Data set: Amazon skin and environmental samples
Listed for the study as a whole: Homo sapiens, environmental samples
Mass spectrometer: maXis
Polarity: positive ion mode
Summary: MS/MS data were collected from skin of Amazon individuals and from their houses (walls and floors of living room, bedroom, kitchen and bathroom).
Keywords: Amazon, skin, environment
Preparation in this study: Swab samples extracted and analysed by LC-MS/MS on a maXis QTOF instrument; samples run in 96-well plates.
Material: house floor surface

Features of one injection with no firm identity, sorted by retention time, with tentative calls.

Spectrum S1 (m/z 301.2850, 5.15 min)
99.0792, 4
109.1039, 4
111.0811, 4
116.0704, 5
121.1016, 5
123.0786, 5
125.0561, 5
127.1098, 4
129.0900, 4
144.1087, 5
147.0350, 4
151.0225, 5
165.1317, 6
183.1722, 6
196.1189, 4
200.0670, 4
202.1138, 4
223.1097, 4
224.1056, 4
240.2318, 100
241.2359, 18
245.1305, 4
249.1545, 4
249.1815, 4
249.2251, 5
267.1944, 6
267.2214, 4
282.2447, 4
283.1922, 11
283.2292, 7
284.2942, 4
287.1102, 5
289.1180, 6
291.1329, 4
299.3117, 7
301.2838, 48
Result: Ion formula probably C17H37N2O2+.
Ranked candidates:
- lauramidopropyl dimethylamine oxide, CCCCCCCCCCCC(=O)NCCC[N+](C)(C)[O-] as [M+H]+ (0.38)
- N-[3-(2-hydroxyethylamino)propyl]dodecanamide, CCCCCCCCCCCC(=O)NCCCNCCO as [M+H]+ (0.04)
- N-[3-(1-hydroxyethylamino)propyl]dodecanamide, CCCCCCCCCCCC(=O)NCCCNC(C)O as [M+H]+ (0.04)
- 3-(dodecanoylamino)propyl-hydroxy-dimethylazanium, CCCCCCCCCCCC(=O)NCCC[N+](C)(C)O as [M]+ (0.04)
- other (0.50)
Peak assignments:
- 301.2838 C17H37N2O2+ precursor
- 240.2318 C15H30NO+
- 129.0900 C7H13O2+
- 121.1016 C9H13+
- 116.0704 C5H10NO2+

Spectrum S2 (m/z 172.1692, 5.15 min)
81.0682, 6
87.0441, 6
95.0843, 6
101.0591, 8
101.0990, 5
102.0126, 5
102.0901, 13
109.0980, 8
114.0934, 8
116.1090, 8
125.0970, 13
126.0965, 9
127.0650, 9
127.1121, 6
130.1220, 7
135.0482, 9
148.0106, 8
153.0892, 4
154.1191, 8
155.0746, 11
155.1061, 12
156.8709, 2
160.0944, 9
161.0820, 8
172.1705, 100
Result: Ion formula probably C10H22NO+. This scan alone may not settle the call.

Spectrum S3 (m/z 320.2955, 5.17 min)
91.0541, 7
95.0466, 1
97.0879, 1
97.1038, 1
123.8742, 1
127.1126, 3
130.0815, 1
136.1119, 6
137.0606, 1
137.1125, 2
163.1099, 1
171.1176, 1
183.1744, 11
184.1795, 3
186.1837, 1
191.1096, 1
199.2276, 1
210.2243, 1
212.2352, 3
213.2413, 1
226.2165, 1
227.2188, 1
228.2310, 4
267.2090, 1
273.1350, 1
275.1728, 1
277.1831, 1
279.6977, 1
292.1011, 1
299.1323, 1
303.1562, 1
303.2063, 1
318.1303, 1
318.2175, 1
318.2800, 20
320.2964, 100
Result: Ion formula probably C21H38NO+.
Peak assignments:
- 320.2964 C21H38NO+ precursor
- 228.2310 C14H30NO+
- 226.2165 C14H28NO+
- 183.1744 C12H23O+
- 136.1119 C9H14N+
- 127.1126 C8H15O+
- 91.0541 C7H7+

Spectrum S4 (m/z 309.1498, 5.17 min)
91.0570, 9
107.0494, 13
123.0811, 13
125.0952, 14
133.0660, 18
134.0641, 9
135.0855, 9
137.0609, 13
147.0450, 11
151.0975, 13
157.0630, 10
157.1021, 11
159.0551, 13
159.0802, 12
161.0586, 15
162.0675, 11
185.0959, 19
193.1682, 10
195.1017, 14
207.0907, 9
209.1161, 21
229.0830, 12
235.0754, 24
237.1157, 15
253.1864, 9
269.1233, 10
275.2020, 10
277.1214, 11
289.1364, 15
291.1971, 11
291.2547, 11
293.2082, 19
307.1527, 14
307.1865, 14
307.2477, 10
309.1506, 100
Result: Ion formula probably C20H21O3+. This scan alone may not settle the call.

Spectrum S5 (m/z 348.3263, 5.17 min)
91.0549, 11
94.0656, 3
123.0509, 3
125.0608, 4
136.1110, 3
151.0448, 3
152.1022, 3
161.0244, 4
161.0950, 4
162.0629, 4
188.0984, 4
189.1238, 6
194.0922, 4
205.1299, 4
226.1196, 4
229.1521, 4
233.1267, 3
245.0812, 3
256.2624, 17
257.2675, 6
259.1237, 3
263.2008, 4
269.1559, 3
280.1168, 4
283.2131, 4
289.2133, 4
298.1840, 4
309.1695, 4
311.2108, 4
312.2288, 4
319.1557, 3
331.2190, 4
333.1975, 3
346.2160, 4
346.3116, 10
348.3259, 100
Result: Ion formula probably C23H42NO+.

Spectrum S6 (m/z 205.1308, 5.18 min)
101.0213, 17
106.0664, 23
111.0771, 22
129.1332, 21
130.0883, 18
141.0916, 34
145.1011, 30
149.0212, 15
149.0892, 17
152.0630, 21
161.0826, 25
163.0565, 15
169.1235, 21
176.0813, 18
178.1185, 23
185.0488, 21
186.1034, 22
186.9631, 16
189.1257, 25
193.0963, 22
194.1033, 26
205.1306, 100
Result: Ion formula probably C10H18N2NaO+. Another ion of the same compound would help confirm this. Some main peaks are unassigned, so the spectrum may be mixed.

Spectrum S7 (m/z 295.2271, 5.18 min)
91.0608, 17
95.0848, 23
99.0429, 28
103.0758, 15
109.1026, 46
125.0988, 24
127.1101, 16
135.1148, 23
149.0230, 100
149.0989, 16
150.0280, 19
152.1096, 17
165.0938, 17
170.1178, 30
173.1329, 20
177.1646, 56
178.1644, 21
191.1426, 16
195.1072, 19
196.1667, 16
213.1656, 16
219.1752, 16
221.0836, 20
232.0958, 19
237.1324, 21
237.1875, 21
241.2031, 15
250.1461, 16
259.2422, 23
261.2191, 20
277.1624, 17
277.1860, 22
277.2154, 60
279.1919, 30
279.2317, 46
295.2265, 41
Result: Composition C18H31O3+; not identified further.

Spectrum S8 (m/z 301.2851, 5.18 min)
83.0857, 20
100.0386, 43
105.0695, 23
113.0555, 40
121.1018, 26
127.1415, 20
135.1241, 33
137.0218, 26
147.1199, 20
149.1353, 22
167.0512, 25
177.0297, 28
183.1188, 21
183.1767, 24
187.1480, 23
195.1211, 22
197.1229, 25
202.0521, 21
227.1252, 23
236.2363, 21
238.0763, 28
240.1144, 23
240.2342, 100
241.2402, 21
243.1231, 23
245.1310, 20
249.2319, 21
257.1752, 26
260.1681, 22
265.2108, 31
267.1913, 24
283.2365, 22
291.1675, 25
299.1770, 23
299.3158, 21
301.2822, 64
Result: Ion formula probably C17H37N2O2+. Some main peaks are unassigned, so the spectrum may be mixed.

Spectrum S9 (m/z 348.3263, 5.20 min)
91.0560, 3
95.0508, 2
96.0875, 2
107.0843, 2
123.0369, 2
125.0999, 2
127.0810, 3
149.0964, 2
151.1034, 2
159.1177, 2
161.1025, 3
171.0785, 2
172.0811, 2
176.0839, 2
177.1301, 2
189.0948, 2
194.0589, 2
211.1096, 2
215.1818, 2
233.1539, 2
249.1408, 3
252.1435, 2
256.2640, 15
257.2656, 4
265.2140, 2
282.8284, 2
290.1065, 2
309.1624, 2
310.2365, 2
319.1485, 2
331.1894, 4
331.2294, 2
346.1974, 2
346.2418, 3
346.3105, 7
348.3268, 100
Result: Ion formula probably C23H42NO+.

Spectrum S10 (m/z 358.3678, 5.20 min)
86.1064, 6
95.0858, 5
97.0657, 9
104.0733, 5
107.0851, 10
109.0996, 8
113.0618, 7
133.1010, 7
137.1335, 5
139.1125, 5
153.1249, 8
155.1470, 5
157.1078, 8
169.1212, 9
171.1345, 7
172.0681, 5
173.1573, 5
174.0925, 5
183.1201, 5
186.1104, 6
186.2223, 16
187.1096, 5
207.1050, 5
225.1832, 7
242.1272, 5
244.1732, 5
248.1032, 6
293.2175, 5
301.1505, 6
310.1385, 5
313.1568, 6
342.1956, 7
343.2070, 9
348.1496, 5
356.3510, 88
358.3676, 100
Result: Ion formula probably C22H48NO2+.

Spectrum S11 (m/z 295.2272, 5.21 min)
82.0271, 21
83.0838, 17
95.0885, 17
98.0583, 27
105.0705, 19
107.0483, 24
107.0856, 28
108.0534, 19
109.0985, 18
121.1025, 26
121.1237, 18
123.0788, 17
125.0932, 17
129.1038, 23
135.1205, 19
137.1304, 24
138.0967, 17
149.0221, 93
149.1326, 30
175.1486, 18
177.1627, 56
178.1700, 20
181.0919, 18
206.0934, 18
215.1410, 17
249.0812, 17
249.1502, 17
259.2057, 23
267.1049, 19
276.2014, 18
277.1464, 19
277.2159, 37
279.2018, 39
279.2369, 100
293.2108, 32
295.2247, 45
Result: Losses from the precursor: H2O to 277.2159, 2 H2O to 259.2057. Small ions: 149.1326 C11H17+, 107.0856 C8H11+, 105.0705 C8H9+.

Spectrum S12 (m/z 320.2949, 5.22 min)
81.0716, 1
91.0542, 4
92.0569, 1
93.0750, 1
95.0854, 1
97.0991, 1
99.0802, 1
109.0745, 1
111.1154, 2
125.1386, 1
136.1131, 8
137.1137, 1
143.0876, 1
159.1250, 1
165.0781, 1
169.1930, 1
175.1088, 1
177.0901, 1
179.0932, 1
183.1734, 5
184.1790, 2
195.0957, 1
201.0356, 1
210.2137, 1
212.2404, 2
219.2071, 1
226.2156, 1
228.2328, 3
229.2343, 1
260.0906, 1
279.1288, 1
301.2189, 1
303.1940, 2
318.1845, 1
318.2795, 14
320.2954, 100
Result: Ion formula probably C21H38NO+.

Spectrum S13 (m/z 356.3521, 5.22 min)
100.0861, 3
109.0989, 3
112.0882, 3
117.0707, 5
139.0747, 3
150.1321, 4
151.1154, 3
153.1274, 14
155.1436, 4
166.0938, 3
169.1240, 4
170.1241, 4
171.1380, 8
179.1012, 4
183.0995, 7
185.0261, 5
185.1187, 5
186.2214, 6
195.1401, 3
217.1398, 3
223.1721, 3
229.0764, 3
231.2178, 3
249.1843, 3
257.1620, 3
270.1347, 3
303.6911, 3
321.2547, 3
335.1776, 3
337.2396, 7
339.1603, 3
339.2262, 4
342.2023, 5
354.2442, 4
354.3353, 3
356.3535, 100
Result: Ion formula probably C22H46NO2+.

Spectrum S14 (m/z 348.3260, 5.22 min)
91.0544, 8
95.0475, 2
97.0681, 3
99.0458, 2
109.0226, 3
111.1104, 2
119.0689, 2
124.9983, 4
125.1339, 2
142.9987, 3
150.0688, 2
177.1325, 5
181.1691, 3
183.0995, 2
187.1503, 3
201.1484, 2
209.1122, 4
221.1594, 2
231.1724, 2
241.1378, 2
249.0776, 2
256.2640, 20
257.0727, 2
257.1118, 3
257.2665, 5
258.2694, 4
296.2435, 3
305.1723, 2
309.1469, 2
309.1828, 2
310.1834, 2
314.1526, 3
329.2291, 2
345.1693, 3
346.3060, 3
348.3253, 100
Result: Ion formula probably C23H42NO+.

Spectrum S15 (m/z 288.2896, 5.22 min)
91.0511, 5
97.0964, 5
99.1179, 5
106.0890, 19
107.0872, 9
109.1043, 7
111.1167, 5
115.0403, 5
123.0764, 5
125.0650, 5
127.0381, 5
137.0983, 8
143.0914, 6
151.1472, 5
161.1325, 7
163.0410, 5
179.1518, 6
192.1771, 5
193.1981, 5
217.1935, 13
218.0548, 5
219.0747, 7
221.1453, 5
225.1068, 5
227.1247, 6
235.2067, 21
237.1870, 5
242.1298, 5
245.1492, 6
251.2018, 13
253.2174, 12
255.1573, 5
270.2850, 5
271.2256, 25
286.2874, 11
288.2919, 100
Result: Ion formula probably C17H38NO2+. Some main peaks are unassigned, so the spectrum may be mixed.

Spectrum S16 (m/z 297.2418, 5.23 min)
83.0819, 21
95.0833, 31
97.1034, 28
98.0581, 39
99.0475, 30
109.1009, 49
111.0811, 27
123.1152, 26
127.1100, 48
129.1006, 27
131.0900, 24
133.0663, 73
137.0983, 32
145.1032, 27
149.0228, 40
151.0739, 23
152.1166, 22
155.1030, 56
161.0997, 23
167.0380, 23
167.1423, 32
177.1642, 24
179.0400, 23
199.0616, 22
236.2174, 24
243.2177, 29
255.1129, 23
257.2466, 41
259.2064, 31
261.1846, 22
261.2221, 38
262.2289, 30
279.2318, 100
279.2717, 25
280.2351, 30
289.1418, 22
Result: Losses from the precursor: H2O to 279.2318. Small ions: 111.0811 C7H11O+, 109.1009 C8H13+.
